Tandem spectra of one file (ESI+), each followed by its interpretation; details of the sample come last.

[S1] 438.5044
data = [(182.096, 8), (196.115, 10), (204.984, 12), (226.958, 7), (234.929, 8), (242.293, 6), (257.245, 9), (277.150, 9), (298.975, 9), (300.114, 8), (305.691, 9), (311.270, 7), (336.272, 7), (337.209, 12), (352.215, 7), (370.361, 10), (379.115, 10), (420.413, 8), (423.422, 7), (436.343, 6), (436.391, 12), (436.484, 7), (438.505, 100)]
Ion formula probably C30H64N+. A better scan would help confirm this. Elutes at 12.0 min.

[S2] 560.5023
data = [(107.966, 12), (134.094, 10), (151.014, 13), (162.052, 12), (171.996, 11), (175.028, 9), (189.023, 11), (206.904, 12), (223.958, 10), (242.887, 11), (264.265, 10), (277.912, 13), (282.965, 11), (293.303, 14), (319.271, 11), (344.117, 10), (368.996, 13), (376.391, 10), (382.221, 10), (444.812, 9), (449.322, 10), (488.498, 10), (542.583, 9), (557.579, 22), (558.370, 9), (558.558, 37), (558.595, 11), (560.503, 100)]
Composition C34H67NNaO3+; not identified further. Another ion of the same compound would help confirm this. Elutes at 12.5 min.

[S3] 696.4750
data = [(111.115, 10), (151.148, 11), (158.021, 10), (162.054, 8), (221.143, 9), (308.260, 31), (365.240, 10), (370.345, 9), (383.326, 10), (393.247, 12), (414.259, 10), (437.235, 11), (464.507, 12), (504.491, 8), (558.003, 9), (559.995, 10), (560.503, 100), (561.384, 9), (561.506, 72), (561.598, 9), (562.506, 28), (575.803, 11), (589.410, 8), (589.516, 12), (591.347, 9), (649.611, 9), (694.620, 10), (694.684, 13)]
By mass alone: 151.148 C11H19+, 111.115 C8H15+. Elutes at 12.6 min.

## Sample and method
Study organism: Homo sapiens
Mass spectrometer: maXis
Study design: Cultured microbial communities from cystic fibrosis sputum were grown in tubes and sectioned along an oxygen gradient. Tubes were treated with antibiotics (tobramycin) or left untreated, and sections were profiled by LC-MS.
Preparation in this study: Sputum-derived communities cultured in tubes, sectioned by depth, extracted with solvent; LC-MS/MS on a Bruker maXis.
Material: sputum culture section
Treatment: tobramycin
Project: 3D WinCF Tubes
